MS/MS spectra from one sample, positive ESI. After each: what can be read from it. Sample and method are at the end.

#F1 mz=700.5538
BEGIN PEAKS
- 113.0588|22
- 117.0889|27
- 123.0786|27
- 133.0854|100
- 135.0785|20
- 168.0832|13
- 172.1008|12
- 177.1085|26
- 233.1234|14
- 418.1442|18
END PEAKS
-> Fragment formulas: 133.0854 C6H13O3+, 123.0786 C8H11O+. Tentative composition C36H78NO11+. It comes off at 23.6 min.
Chance of each structure for C36H74O11 [M+NH4]+: CCCCCCCCCCCCCCCCOCCOCCOCCOCCOCCOCCOCCOCCOCCOCCO, p=0.48; not listed, p=0.52

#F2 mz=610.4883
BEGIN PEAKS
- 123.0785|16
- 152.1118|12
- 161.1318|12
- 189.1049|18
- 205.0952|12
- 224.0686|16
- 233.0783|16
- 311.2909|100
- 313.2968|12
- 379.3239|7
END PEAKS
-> By mass alone: 161.1318 C12H17+. It comes off at 23.9 min.

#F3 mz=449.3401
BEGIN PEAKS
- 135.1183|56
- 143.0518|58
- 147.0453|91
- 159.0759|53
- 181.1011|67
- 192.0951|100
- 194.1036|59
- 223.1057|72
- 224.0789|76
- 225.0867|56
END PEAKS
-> Composition C31H45O2+; not identified further. This scan alone may not settle the call. Much of the strong signal is not assigned to this ion. It comes off at 22.5 min.

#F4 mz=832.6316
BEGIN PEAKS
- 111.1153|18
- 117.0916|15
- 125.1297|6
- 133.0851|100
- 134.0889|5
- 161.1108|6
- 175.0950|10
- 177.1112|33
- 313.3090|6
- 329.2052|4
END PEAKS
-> Tentatively CCCCCCCCCCCCCCCCOCCOCCOCCOCCOCCOCCOCCOCCOCCOCCOCCOCCOCCO or a related isomer (C42H86O14, [M+NH4]+). Likely class: Organooxygen compounds. It comes off at 23.2 min.
Chance of each structure for C42H86O14 [M+NH4]+: CCCCCCCCCCCCCCCCOCCOCCOCCOCCOCCOCCOCCOCCOCCOCCOCCOCCOCCO, p=0.54; not listed, p=0.46

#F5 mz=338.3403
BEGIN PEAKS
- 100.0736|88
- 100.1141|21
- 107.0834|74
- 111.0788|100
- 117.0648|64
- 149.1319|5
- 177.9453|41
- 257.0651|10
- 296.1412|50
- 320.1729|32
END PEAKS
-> Composition C22H44NO+; not identified further. This scan alone may not settle the call. Much of the strong signal is not assigned to this ion. It comes off at 24.4 min.

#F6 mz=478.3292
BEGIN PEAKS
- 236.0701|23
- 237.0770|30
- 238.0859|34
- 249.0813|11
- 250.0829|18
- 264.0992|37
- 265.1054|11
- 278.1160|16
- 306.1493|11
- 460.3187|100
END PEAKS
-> Mass differences fit H2O to 460.3187. C31H44NO3+; most likely C31H43NO3 as [M+H]+. No structure assigned. It comes off at 21.6 min.

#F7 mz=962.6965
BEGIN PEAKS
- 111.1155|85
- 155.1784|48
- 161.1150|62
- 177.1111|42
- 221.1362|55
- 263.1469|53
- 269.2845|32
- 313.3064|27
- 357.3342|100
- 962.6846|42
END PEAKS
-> By mass alone: 155.1784 C11H23+, 111.1155 C8H15+. It comes off at 23.8 min.

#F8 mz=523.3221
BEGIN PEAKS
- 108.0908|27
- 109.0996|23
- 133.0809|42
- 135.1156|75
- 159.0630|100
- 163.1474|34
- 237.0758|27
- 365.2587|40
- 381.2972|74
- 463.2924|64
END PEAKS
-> Tentative composition C27H48NaO8+. This scan alone may not settle the call. It comes off at 21.6 min.
Chance of each structure for C27H48O8 [M+Na]+: 2,3-diacetyloxypropyl 12-acetyloxyoctadecanoate, CCCCCCC(CCCCCCCCCCC(=O)OCC(COC(C)=O)OC(C)=O)OC(C)=O, p=0.13; 2,3-diacetyloxypropyl 3-acetyloxyoctadecanoate, CCCCCCCCCCCCCCCC(CC(=O)OCC(COC(C)=O)OC(C)=O)OC(C)=O, p=0.12; 2,3-diacetyloxypropyl 9-acetyloxyoctadecanoate, CCCCCCCCCC(CCCCCCCC(=O)OCC(COC(C)=O)OC(C)=O)OC(C)=O, p=0.03; not listed, p=0.72

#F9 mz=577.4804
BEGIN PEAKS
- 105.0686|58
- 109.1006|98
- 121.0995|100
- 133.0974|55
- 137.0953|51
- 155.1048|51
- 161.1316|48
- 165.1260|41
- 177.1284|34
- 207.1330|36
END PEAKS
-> By mass alone: 109.1006 C8H13+. Tentative formulas, best first: C31H65N2O7+ (72% of fragment height). It comes off at 24.9 min.

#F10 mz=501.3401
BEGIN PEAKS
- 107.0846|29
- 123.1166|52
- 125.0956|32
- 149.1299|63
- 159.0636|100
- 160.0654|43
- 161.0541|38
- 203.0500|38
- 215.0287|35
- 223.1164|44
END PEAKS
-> Tentative composition C27H49O8+. It comes off at 21.7 min.

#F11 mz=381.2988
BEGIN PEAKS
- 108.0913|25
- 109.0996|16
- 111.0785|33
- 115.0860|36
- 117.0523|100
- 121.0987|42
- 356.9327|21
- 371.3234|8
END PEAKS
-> Tentative composition C23H41O4+. This scan alone may not settle the call. Much of the strong signal is not assigned to this ion. It comes off at 21.8 min.

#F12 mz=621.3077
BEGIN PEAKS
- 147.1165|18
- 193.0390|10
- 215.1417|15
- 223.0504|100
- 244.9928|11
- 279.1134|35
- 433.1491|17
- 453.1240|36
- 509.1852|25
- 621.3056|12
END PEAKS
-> Main product ions: 509.1852 C25H35O7P2+, 453.1240 C21H27O7P2+, 147.1165 C11H15+. C33H51O7P2+; most likely C33H50O7P2 as [M+H]+. No structure assigned. Likely class: Benzene and substituted derivatives. It comes off at 22.3 min.
Chance of each structure for C33H50O7P2 [M+H]+: CC(C)(C)c1ccc(OP2OCC3(CO2)COP(=O)(Oc2ccc(C(C)(C)C)cc2C(C)(C)C)OC3)c(C(C)(C)C)c1, p=0.30; CC(C)(C)c1ccc(OP2(=O)OCC3(CO2)COP(=O)(c2ccc(C(C)(C)C)cc2C(C)(C)C)OC3)c(C(C)(C)C)c1 (in silico), p=0.04; not listed, p=0.66

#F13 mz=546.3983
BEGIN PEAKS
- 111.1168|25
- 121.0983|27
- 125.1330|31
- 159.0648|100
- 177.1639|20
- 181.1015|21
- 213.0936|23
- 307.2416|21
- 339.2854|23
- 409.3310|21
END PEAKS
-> By mass alone: 125.1330 C9H17+, 111.1168 C8H15+. It comes off at 22.6 min.

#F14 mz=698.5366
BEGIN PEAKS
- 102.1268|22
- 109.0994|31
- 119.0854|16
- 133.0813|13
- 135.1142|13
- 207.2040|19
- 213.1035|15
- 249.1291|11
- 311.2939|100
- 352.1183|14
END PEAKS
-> By mass alone: 119.0854 C9H11+, 102.1268 C6H16N+. It comes off at 23.8 min.

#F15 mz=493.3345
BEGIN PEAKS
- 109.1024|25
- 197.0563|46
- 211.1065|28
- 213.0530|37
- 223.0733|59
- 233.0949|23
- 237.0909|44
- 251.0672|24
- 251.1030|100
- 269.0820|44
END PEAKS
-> No annotation. It comes off at 23.0 min.

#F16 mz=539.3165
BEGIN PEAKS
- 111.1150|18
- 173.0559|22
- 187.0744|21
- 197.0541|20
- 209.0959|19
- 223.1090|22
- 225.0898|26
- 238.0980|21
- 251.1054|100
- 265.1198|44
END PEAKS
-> By mass alone: 111.1150 C8H15+. Tentative formulas, best first: C28H47N2O6S+ (96% of fragment height). It comes off at 24.4 min.

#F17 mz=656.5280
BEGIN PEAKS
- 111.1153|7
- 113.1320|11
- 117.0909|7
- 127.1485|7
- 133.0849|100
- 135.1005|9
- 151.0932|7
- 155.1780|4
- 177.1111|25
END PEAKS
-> Tentatively CCCCCCCCCCCCCCCCOCCOCCOCCOCCOCCOCCOCCOCCOCCO or a related isomer (C34H70O10, [M+NH4]+). Likely class: Organooxygen compounds. It comes off at 23.3 min.
Chance of each structure for C34H70O10 [M+NH4]+: CCCCCCCCCCCCCCCCOCCOCCOCCOCCOCCOCCOCCOCCOCCO, p=0.58; not listed, p=0.42

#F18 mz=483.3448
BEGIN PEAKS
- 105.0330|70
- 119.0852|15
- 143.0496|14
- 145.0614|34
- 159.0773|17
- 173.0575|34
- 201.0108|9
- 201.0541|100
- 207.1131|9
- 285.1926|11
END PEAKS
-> Tentative composition C31H47O4+. This scan alone may not settle the call. It comes off at 22.8 min.

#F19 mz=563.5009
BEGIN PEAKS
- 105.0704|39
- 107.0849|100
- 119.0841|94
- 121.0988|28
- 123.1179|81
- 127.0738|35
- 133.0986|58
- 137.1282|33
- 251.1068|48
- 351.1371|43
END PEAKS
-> By mass alone: 107.0849 C8H11+, 105.0704 C8H9+. It comes off at 22.9 min.

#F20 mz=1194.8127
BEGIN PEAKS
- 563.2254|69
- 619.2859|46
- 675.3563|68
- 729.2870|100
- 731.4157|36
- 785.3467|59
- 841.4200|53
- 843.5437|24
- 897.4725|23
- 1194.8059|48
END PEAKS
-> Assigned ions: 785.3467 C45H53O12+, 729.2870 C41H45O12+. Tentative composition C73H112NO12+. It comes off at 24.2 min.

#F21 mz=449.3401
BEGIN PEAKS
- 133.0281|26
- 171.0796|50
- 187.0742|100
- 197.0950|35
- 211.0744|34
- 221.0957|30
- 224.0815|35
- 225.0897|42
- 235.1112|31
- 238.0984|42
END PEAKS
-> Assigned ions: 225.0897 C15H13O2+, 187.0742 C12H11O2+, 171.0796 C12H11O+. C31H45O2+; most likely C31H44O2 as [M+H]+. No structure assigned. It comes off at 21.3 min.
Chance of each structure: Phytonadione epoxide, (E,2S,3R)-, CC(=CCC12OC1(C)C(=O)c1ccccc1C2=O)CCCC(C)CCCC(C)CCCC(C)C as [M+H-H2O]+, p=0.09; CC(C=CCC(C)CCCC(C)CCCC(C)C)=CC=C1C(=O)c2ccccc2C(=O)C1C as [M+H]+ (in silico), p=0.06; C#CC(C)(CCCC(C)CCCC(C)CCCC(C)C)C1=C(C)C(=O)c2ccccc2C1=O as [M+H]+, p=0.03; not listed, p=0.82

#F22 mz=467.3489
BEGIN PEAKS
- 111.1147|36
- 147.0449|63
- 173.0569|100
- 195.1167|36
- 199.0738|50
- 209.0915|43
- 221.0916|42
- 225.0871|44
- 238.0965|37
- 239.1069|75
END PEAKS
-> No annotation. It comes off at 24.2 min.

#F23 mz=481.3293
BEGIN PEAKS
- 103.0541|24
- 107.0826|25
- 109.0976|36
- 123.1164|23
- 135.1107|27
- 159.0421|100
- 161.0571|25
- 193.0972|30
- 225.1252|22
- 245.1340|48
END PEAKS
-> By mass alone: 123.1164 C9H15+, 103.0541 C8H7+. It comes off at 22.2 min.

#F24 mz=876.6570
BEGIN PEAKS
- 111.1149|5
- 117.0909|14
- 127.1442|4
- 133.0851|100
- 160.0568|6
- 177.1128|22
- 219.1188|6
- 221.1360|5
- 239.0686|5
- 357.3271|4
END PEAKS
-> Main product ions: 239.0686 C15H11O3+, 221.1360 C10H21O5+, 177.1128 C8H17O4+, 133.0851 C6H13O3+, 117.0909 C6H13O2+. C44H94NO15+; most likely C44H90O15 as [M+NH4]+. No structure assigned. It comes off at 23.1 min.
Chance of each structure for C44H90O15 [M+NH4]+: CCCCCCCCCCCCCCCCOCCOCCOCCOCCOCCOCCOCCOCCOCCOCCOCCOCCOCCOCCO, p=0.48; not listed, p=0.52

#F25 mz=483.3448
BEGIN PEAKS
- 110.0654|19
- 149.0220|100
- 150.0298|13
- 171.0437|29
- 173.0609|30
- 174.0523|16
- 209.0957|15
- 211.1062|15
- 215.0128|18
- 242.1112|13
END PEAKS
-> No annotation. It comes off at 24.1 min.

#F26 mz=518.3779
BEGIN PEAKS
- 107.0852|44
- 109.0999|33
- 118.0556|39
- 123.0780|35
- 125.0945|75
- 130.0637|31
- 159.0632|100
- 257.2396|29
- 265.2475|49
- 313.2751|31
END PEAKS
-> By mass alone: 107.0852 C8H11+. It comes off at 22.0 min.

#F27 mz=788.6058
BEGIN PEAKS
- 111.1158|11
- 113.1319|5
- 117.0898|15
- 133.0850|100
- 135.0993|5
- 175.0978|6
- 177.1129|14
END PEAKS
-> Tentatively CCCCCCCCCCCCCCCCOCCOCCOCCOCCOCCOCCOCCOCCOCCOCCOCCOCCO or a related isomer (C40H82O13, [M+NH4]+). Likely class: Organooxygen compounds. It comes off at 23.2 min.
Chance of each structure for C40H82O13 [M+NH4]+: CCCCCCCCCCCCCCCCOCCOCCOCCOCCOCCOCCOCCOCCOCCOCCOCCOCCO, p=0.56; CCCCCCCCC(CCCCCC)COCCOCCOCCOCCOCCOCCOCCOCCOCCOCCOCCOCCO, p=0.04; not listed, p=0.40

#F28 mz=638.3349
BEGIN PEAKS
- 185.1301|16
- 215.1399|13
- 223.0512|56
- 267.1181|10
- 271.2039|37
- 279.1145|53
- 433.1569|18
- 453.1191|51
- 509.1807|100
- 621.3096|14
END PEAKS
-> Mass differences fit NH3 to 621.3096. [M+NH4]+ of C33H50O7P2; best candidate, uncertain: CC(C)(C)c1ccc(OP2OCC3(CO2)COP(=O)(Oc2ccc(C(C)(C)C)cc2C(C)(C)C)OC3)c(C(C)(C)C)c1. It comes off at 22.3 min.
Chance of each structure for C33H50O7P2 [M+NH4]+: CC(C)(C)c1ccc(OP2OCC3(CO2)COP(=O)(Oc2ccc(C(C)(C)C)cc2C(C)(C)C)OC3)c(C(C)(C)C)c1, p=0.50; not listed, p=0.50

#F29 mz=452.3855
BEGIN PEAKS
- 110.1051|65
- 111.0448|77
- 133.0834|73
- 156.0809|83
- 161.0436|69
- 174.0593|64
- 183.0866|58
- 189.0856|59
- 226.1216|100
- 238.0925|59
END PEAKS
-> By mass alone: 156.0809 C11H10N+, 111.0448 C6H7O2+. It comes off at 21.5 min.

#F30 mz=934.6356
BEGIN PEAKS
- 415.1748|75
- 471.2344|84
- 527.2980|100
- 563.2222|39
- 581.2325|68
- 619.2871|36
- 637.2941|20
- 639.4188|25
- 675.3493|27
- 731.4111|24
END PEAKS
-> [M+NH4]+ of C56H84O10; best candidate, uncertain: CC(C)(C)c1cc(CCC(=O)OCC(CO)(COC(=O)CCc2cc(C(C)(C)C)c(O)c(C(C)(C)C)c2)COC(=O)CCc2cc(C(C)(C)C)c(O)c(C(C)(C)C)c2)cc(C(C)(C)C)c1O. It comes off at 22.9 min.
Chance of each structure for C56H84O10 [M+NH4]+: CC(C)(C)c1cc(CCC(=O)OCC(CO)(COC(=O)CCc2cc(C(C)(C)C)c(O)c(C(C)(C)C)c2)COC(=O)CCc2cc(C(C)(C)C)c(O)c(C(C)(C)C)c2)cc(C(C)(C)C)c1O, p=0.69; not listed, p=0.31

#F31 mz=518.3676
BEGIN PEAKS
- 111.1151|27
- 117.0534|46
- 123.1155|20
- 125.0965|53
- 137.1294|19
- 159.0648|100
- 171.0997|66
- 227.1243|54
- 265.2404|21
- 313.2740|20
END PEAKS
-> Tentative composition C27H52NO8+. It comes off at 21.9 min.

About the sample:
Organism listed for the study: Environmental
Mass spectrometer: Agilent 6545 LC/Q-TOF
Treatment: Clonazepam
Medium: GAM medium
Project: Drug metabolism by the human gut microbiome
